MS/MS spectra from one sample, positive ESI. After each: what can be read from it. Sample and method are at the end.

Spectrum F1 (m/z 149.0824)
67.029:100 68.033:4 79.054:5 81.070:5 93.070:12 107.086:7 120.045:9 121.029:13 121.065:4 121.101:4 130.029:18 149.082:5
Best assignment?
Best ion formula, uncertain: C7H9N4+. This spectrum alone may not be enough to confirm it. Estimated probability 0.82. tR 0.1 min.
Peak formulas, by exact mass: 67.029: C3H3N2+ loss of C4H6N2; 149.082: C7H9N4+ (precursor)

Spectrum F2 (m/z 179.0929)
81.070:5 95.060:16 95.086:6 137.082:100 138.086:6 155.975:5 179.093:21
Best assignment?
Ion C8H11N4O+, likely [M+H]+ of C8H10N4O; structure open. Estimated probability 0.88. tR 0.1 min.
Peak formulas, by exact mass: 81.070: C6H9+ loss of C2H2N4O; 95.060: C5H7N2+ loss of C3H4N2O; 137.082: C6H9N4+ loss of C2H2O; 179.093: C8H11N4O+ (precursor)

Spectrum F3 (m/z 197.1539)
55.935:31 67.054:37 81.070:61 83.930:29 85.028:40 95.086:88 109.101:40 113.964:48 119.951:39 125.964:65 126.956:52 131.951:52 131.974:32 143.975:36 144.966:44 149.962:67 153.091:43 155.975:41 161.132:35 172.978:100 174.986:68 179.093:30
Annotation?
Best ion formula, uncertain: C12H21O2+. Much of the strong signal is not assigned to this ion. tR 0.2 min.

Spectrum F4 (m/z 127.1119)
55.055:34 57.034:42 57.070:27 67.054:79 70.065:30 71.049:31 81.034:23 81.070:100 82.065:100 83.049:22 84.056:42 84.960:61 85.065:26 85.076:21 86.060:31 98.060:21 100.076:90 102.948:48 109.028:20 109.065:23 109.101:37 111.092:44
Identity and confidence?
Losses from the precursor: H2O to 109.101, C3H6 to 85.065, C2H6O to 81.070, C4H8 to 71.049. By mass alone: 111.092 C6H11N2+, 109.101 C8H13+, 85.076 C4H9N2+, 85.065 C5H9O+, 83.049 C5H7O+, 82.065 C5H8N+, 81.070 C6H9+, 71.049 C4H7O+, 70.065 C4H8N+, 67.054 C5H7+, 57.070 C4H9+, 57.034 C3H5O+, 55.055 C4H7+. tR 0.1 min.

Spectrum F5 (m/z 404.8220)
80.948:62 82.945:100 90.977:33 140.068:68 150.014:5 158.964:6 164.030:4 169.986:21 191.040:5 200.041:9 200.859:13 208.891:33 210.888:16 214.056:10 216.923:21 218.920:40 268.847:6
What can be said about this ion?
Likely inorganic or metal-containing ion. Estimated probability 0.80. tR 0.3 min.

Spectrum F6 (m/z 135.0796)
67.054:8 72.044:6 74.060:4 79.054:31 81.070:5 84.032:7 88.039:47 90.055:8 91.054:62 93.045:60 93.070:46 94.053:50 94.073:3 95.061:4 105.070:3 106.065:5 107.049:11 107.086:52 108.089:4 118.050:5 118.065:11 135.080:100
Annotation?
Losses from the precursor: CO to 107.086, C2H4 to 107.049, C2H2O to 93.070. By mass alone: 107.086 C8H11+, 107.049 C7H7O+, 106.065 C7H8N+, 105.070 C8H9+, 95.061 C5H7N2+, 93.070 C7H9+, 93.045 C5H5N2+, 91.054 C7H7+, 81.070 C6H9+, 79.054 C6H7+, 67.054 C5H7+. tR 0.2 min.

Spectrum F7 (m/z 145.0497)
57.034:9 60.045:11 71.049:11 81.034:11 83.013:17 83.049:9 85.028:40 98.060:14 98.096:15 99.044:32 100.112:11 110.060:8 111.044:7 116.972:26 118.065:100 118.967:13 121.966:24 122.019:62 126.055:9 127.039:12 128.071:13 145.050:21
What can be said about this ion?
Ion formula C6H9O4+; adduct and structure open. Much of the strong signal is not assigned to this ion. tR 0.1 min.

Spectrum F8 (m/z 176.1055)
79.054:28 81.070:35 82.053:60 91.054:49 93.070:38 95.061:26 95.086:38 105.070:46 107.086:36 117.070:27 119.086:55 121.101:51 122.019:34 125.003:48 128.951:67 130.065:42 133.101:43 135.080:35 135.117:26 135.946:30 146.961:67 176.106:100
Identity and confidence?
Best ion formula, uncertain: C9H15NNaO+. Another ion of the same compound would help confirm this. tR 0.2 min.

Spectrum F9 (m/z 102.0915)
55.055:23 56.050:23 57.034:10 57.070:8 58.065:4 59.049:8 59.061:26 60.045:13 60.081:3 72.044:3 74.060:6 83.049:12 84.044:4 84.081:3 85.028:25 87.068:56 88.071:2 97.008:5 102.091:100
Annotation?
Best ion formula, uncertain: C5H12NO+. Estimated probability 0.80. tR 0.2 min.
Peak formulas, by exact mass: 55.055: C4H7+ loss of CH5NO; 56.050: C3H6N+ loss of C2H6O; 57.034: C3H5O+ loss of C2H7N; 57.070: C4H9+ loss of CH3NO; 58.065: C3H8N+ loss of C2H4O; 59.049: C3H7O+ loss of C2H5N; 60.045: C2H6NO+ loss of C3H6; 60.081: C3H10N+ loss of C2H2O; 72.044: C3H6NO+ loss of C2H6; 74.060: C3H8NO+ loss of C2H4; 84.081: C5H10N+ loss of H2O; 102.091: C5H12NO+ (precursor)

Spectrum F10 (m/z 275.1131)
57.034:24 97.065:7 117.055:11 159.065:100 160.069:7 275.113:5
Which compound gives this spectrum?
Best ion formula, uncertain: C12H19O7+. This spectrum alone may not be enough to confirm it. Estimated probability 0.66. tR 0.2 min.
Peak formulas, by exact mass: 57.034: C3H5O+; 97.065: C6H9O+; 117.055: C5H9O3+; 159.065: C7H11O4+; 275.113: C12H19O7+ (precursor)

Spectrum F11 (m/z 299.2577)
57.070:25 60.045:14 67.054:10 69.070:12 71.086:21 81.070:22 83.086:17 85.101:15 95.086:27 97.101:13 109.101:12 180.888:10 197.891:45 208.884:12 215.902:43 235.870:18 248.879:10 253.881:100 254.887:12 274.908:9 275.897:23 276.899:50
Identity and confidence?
Ion formula C18H35O3+; adduct and structure open. Much of the strong signal is not assigned to this ion. tR 0.2 min.

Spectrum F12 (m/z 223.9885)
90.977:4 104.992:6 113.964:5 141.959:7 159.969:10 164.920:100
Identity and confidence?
Likely inorganic or metal-containing ion. Estimated probability 0.80. tR 0.2 min.

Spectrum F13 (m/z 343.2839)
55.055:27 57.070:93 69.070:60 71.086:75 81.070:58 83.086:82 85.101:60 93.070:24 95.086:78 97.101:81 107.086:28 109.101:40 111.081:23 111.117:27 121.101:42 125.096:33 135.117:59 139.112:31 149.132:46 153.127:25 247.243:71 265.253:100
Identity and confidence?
Tentatively 9-acetyloxyoctadecanoic acid, CCCCCCCCCC(CCCCCCCC(=O)O)OC(C)=O or a related isomer (C20H38O4, [M+H]+). Likely class: Fatty Acyls. Estimated probability 0.52. tR 0.2 min.
Peak formulas, by exact mass: 55.055: C4H7+; 57.070: C4H9+; 69.070: C5H9+; 71.086: C5H11+; 81.070: C6H9+; 83.086: C6H11+; 85.101: C6H13+; 93.070: C7H9+; 95.086: C7H11+; 97.101: C7H13+; 107.086: C8H11+; 109.101: C8H13+; 111.081: C7H11O+; 111.117: C8H15+; 121.101: C9H13+; 125.096: C8H13O+; 135.117: C10H15+; 139.112: C9H15O+; 149.132: C11H17+; 153.127: C10H17O+; 247.243: C18H31+ loss of C2H8O4; 265.253: C18H33O+ loss of C2H6O3
Ranked candidates for C20H38O4 [M+H]+: 9-acetyloxyoctadecanoic acid, CCCCCCCCCC(CCCCCCCC(=O)O)OC(C)=O, p=5%; 12-acetyloxyoctadecanoic acid, CCCCCCC(CCCCCCCCCCC(=O)O)OC(C)=O, p=5%; 8-acetyloxyoctadecanoic acid, CCCCCCCCCCC(CCCCCCC(=O)O)OC(C)=O, p=5%; 10-acetyloxyoctadecanoic acid, CCCCCCCCC(CCCCCCCCC(=O)O)OC(C)=O, p=3%; other, p=82%

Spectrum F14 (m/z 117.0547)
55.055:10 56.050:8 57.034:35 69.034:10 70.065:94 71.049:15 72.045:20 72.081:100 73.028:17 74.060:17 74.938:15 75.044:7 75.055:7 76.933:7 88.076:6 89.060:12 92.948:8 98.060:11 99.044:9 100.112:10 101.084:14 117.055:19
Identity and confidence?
Losses from the precursor: CO to 89.060, CH2O2 to 71.049, C2H4O2 to 57.034. By mass alone: 99.044 C5H7O2+, 89.060 C4H9O2+, 75.055 C2H7N2O+, 75.044 C3H7O2+, 73.028 C3H5O2+, 72.045 C3H6NO+, 71.049 C4H7O+, 69.034 C4H5O+, 57.034 C3H5O+, 56.050 C3H6N+, 55.055 C4H7+. tR 0.2 min.

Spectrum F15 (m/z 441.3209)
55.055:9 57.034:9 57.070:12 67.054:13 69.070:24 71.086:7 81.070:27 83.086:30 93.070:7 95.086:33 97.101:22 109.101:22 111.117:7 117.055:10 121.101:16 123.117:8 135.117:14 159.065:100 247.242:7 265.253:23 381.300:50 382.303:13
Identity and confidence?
Ion C25H45O6+, likely [M+H]+ of C25H44O6; structure open. Likely class: Glycerolipids. Estimated probability 0.98. tR 0.1 min.
Peak formulas, by exact mass: 55.055: C4H7+; 57.034: C3H5O+; 57.070: C4H9+; 67.054: C5H7+; 69.070: C5H9+; 71.086: C5H11+; 81.070: C6H9+; 83.086: C6H11+; 93.070: C7H9+; 95.086: C7H11+; 97.101: C7H13+; 109.101: C8H13+; 111.117: C8H15+; 117.055: C5H9O3+; 121.101: C9H13+; 123.117: C9H15+; 135.117: C10H15+; 159.065: C7H11O4+; 247.242: C18H31+; 265.253: C18H33O+; 381.300: C23H41O4+ loss of C2H4O2

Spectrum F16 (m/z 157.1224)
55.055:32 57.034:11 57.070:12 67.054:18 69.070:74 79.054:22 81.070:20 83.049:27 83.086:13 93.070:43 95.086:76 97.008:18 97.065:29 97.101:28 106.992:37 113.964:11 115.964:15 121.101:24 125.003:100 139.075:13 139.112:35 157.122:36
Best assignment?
Ion C9H17O2+, likely [M+H]+ of C9H16O2; structure open. Estimated probability 0.90. tR 0.1 min.
Peak formulas, by exact mass: 55.055: C4H7+; 57.034: C3H5O+; 57.070: C4H9+; 67.054: C5H7+ loss of C4H10O2; 69.070: C5H9+ loss of C4H8O2; 79.054: C6H7+ loss of C3H10O2; 81.070: C6H9+ loss of C3H8O2; 83.049: C5H7O+ loss of C4H10O; 83.086: C6H11+ loss of C3H6O2; 93.070: C7H9+ loss of C2H8O2; 95.086: C7H11+ loss of C2H6O2; 97.065: C6H9O+ loss of C3H8O; 97.101: C7H13+ loss of C2H4O2; 121.101: C9H13+ loss of 2 H2O; 139.112: C9H15O+ loss of H2O; 157.122: C9H17O2+ (precursor)
Ranked candidates for C9H16O2 [M+H]+: Delta-nonalactone, CCCCC1CCCC(=O)O1, p=28%; -Nonanolactone, CCCCCC1CCC(=O)O1, p=14%; 3-Methyl-4-octanolide, CCCCC1OC(=O)CC1C, p=5%; 4-Hydroxynonenal, CCCCCC(O)C=CC=O, p=3%; other, p=50%

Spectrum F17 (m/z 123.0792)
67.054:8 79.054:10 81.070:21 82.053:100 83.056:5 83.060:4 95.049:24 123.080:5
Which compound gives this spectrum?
Ion formula C8H11O+; adduct and structure open. Much of the strong signal is not assigned to this ion. tR 0.1 min.

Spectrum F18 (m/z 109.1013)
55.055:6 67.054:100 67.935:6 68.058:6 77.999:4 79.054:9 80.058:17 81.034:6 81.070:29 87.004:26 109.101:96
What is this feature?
Ion formula C8H13+; adduct and structure open. A better scan would help confirm this. Estimated probability 0.98. tR 0.1 min.
Peak formulas, by exact mass: 55.055: C4H7+ loss of C4H6; 67.054: C5H7+ loss of C3H6; 79.054: C6H7+ loss of C2H6; 81.070: C6H9+ loss of C2H4; 109.101: C8H13+ (precursor)

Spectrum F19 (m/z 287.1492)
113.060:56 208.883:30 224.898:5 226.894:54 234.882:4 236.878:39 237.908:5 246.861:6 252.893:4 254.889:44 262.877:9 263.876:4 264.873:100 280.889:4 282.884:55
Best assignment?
Best ion formula, uncertain: C14H23O6+. Much of the strong signal is not assigned to this ion. tR 0.2 min.

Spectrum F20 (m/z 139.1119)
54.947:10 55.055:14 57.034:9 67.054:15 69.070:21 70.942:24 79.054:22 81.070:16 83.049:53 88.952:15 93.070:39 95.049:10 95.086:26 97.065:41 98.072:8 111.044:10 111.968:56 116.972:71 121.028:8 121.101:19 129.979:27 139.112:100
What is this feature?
Ion formula C9H15O+; adduct and structure open. Estimated probability 1.00. tR 0.1 min.
Peak formulas, by exact mass: 55.055: C4H7+ loss of C5H8O; 57.034: C3H5O+ loss of C6H10; 67.054: C5H7+ loss of C4H8O; 69.070: C5H9+ loss of C4H6O; 79.054: C6H7+ loss of C3H8O; 81.070: C6H9+ loss of C3H6O; 83.049: C5H7O+ loss of C4H8; 93.070: C7H9+ loss of C2H6O; 95.049: C6H7O+ loss of C3H8; 95.086: C7H11+ loss of C2H4O; 97.065: C6H9O+ loss of C3H6; 121.101: C9H13+ loss of H2O; 139.112: C9H15O+ (precursor)
Ranked candidates for C9H14O [M+H]+: 2,4-Nonadienal, CCCCC=CC=CC=O, p=25%; other, p=75%

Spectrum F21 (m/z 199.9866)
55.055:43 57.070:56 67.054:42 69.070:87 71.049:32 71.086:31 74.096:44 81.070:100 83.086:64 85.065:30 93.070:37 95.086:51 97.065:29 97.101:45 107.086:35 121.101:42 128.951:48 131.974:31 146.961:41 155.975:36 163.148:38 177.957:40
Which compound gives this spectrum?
Unassigned. tR 0.1 min.

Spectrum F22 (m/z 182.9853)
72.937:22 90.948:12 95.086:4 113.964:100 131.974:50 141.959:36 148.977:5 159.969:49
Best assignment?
Likely inorganic or metal-containing ion. Estimated probability 0.80. tR 0.0 min.

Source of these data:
Sample origin: Baboon
Instrument: Q Exactive
Preparation in this study: Polar C18 column, positive polarity, Q Exactive Plus, data-dependent MS2.
Study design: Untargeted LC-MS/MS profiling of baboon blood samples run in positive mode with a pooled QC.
Sample metadata: material: blood; method: Polar C18, positive polarity, Q Exactive Plus, ddMS2
Title: UTEP Baboon Blood Polar-C18 Positive-Polarity QExactivePlus ddMS2
Accession: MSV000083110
